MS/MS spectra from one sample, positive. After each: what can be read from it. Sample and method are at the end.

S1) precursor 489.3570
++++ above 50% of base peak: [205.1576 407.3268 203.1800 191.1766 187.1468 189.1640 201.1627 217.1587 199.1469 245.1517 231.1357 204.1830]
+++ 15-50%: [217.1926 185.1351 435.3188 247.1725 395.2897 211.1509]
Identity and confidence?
Ion formula C30H49O5+; adduct and structure open. Eluted at 306 s.

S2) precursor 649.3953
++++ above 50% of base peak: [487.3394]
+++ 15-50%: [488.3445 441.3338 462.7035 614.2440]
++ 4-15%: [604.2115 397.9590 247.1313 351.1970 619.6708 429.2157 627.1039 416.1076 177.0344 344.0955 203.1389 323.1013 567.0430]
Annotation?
Best ion formula, uncertain: C36H57O10+. Some main peaks are unassigned, so the spectrum may be mixed. Eluted at 249 s.

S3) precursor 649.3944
++++ above 50% of base peak: [469.3310 [C30H45O4+ (loss of C6H12O6)]]
+++ 15-50%: [487.3319 441.3333 488.3440]
++ 4-15%: [470.3350 442.3432 [C29H46O3+•] 451.3149 535.0163 437.1827 543.2165 207.1402 647.3652 474.9477 457.3639 370.0469 343.1049 452.3129 335.0348]
Which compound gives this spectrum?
Likely formula C36H56O10 ([M+H]+, ion C36H57O10+). A better scan would help confirm this. Eluted at 270 s.

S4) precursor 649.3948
++++ above 50% of base peak: [487.3408]
+++ 15-50%: [488.3441]
++ 4-15%: [441.3355 451.3170 [C28H44NaO3+ (loss of C6H14O7)] 489.3448 229.1563 [C14H22NaO+] 199.0706 367.1758 [C19H27O7+] 589.3258 337.1131 [C13H21O10+] 365.1368 343.2291 505.2849 389.1435 [C17H25O10+] 491.3313 432.2035 239.1332 229.1927]
Which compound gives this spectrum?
Best ion formula, uncertain: C34H58NaO10+. A better scan would help confirm this. Eluted at 281 s.

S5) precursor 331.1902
++++ above 50% of base peak: [203.1059 [C13H15O2+ (loss of C7H12O2)]]
+++ 15-50%: [313.1785 [C20H25O3+ (loss of H2O)] 331.1919 [C20H27O4+ (precursor)] 204.1091]
++ 4-15%: [267.1739 [C19H23O+ (loss of CH2O2 + H2O)] 215.1096 188.0825 [C12H12O2+•] 171.0818 229.1204 285.1807 209.1333 [C16H17+ (loss of C4H10O4)] 239.1442 185.0962 [C13H13O+ (loss of C7H14O3)] 227.1439 [C16H19O+ (loss of C4H8O3)] 285.1454 211.1111 [C15H15O+ (loss of C5H12O3)]]
+ below 4%: [314.1837 224.1225]
Identity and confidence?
Likely 15-Hydroxy-7-oxodehydroabietic acid, CC(C)(O)c1ccc2c(c1)C(=O)CC1C(C)(C(=O)O)CCCC21C or a close isomer (C20H26O4, [M+H]+). Eluted at 292 s.
Candidates for C20H26O4 [M+H]+, with the chance of each: 0.28 15-Hydroxy-7-oxodehydroabietic acid, CC(C)(O)c1ccc2c(c1)C(=O)CC1C(C)(C(=O)O)CCCC21C; 0.72 something else

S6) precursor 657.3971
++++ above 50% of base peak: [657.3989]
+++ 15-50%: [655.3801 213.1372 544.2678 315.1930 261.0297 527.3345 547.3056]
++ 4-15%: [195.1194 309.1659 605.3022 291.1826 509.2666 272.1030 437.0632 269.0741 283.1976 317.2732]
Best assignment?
Best ion formula, uncertain: C36H58NaO9+. Another ion of the same compound would help confirm this. Eluted at 287 s.

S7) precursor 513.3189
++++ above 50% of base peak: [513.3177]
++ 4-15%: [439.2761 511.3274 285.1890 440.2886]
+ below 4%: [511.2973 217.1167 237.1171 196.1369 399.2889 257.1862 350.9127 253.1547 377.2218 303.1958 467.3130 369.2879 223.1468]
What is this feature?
Best ion formula, uncertain: C29H46NaO6+. Eluted at 299 s.

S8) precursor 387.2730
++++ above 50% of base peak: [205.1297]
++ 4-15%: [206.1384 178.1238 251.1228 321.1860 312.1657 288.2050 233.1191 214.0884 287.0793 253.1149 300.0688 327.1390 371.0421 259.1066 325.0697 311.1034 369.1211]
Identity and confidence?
Ion formula C20H36N4NaO2+; adduct and structure open. A better scan would help confirm this. Eluted at 217 s.

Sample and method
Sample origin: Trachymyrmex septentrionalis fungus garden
Mass spectrometer: maXis
Study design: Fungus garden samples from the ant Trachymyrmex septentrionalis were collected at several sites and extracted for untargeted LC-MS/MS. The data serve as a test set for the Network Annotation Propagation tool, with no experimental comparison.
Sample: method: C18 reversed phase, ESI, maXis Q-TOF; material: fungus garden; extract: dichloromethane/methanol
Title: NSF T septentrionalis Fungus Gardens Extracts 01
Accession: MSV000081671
